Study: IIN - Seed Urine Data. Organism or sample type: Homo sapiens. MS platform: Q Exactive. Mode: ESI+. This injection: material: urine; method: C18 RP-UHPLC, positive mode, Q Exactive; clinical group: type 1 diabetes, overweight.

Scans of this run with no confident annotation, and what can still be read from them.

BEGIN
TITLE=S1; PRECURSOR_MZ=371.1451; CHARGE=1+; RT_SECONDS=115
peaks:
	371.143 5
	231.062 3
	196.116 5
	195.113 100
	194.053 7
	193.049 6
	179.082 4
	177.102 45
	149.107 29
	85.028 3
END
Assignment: Candidate ion formulas, none certain: C16H23N2O8+ (score 0.68, explains 90%). If right, neutral C16H22N2O8, [M+H]+. Under C16H23N2O8+: peaks explained: 195.113 C10H15N2O2+, 193.049 C10H9O4+, 177.102 C10H13N2O+, 149.107 C9H13N2+. Precursor loses C6H8O6 to 195.113.

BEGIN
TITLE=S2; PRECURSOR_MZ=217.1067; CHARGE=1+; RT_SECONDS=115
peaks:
	217.104 46
	161.081 25 [C7H13O4+]
	157.076 21
	144.081 19
	143.070 100 [C7H11O3+]
	97.065 30 [C6H9O+]
	93.070 18 [C7H9+]
	79.054 18 [C6H7+]
	72.081 82
	69.070 49 [C5H9+]
END
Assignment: Ion formula probably C10H17O5+. (p = 0.81)

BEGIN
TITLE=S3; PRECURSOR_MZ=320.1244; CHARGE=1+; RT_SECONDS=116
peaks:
	274.118 11 [C14H16N3O3+]
	267.123 10
	207.101 9 [C12H15O3+]
	188.071 29 [C11H10NO2+]
	166.086 19 [C9H12NO2+]
	159.092 8 [C10H11N2+]
	155.045 15 [C6H7N2O3+]
	120.081 100 [C8H10N+]
	86.096 24 [C5H12N+]
	61.040 12
END
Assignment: Tentatively aspartyltryptophan, NC(CC(=O)O)C(=O)NC(Cc1c[nH]c2ccccc12)C(=O)O or a related isomer (C15H17N3O5, [M+H]+). Class: Carboxylic acids and derivatives. (p = 0.51).
Chance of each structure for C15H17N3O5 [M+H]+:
  aspartyltryptophan, NC(CC(=O)O)C(=O)NC(Cc1c[nH]c2ccccc12)C(=O)O, p=20%
  something else, p=80%

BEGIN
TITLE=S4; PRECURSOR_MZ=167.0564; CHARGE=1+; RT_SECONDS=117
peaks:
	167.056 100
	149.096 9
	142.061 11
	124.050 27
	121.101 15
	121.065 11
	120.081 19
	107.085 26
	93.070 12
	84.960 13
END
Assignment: Ion C6H7N4O2+, likely [M+H]+ of C6H6N4O2; structure open.

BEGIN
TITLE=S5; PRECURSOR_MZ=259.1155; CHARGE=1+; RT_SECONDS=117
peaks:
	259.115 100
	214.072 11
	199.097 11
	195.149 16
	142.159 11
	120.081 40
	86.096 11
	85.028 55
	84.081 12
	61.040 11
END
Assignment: Low-mass fragments fit 120.081 C8H10N+, 86.096 C5H12N+, 84.081 C5H10N+. Often a marker: 120.081 (phenylalanine immonium), 86.096 (leucine or isoleucine immonium), 84.081 (lysine or pipecolate immonium); isomers are possible.

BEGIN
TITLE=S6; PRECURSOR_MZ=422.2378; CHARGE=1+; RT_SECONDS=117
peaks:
	211.132 4 [C12H19O3+]
	193.158 6 [C13H21O+]
	193.122 7 [C12H17O2+]
	185.080 4
	176.152 6
	175.148 100 [C13H19+]
	135.117 6 [C10H15+]
	133.101 27 [C10H13+]
	119.085 17 [C9H11+]
	61.040 7
END
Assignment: Ion C19H36NO9+, likely [M+NH4]+ of C19H32O9; structure open. (p = 0.80)

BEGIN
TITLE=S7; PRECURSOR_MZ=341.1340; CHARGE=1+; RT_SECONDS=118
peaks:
	317.067 7
	299.054 14
	275.044 9
	195.076 34 [C9H11N2O3+]
	162.055 9 [C9H8NO2+]
	147.091 11 [C9H11N2+]
	120.044 100 [C7H6NO+]
	114.066 10
	85.028 23 [C4H5O2+]
	71.049 8 [C4H7O+]
END
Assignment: Ion formula probably C15H21N2O7+. (p = 0.61).
Chance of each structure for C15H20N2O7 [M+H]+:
  CC1OC(Nc2ccccc2C(=O)NCC(=O)O)C(O)C(O)C1O (in silico), p=15%
  something else, p=85%

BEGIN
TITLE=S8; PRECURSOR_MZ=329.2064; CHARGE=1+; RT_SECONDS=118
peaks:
	329.207 66 [precursor]
	270.133 10 [C13H20NO5+]
	186.112 22 [C9H16NO3+]
	169.105 5
	168.102 100 [C9H14NO2+]
	162.112 18 [C7H16NO3+]
	144.102 3
	86.096 6 [C5H12N+]
	85.028 6 [C4H5O2+]
	60.081 3
END
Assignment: Ion C16H29N2O5+, likely [M+H]+ of C16H28N2O5; structure open. (p = 0.82).
Chance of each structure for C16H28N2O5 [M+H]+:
  C[N+](C)(C)CC(CC(=O)[O-])OC(=O)CCC(=O)N1CCCCC1 (in silico), p=18%
  something else, p=82%
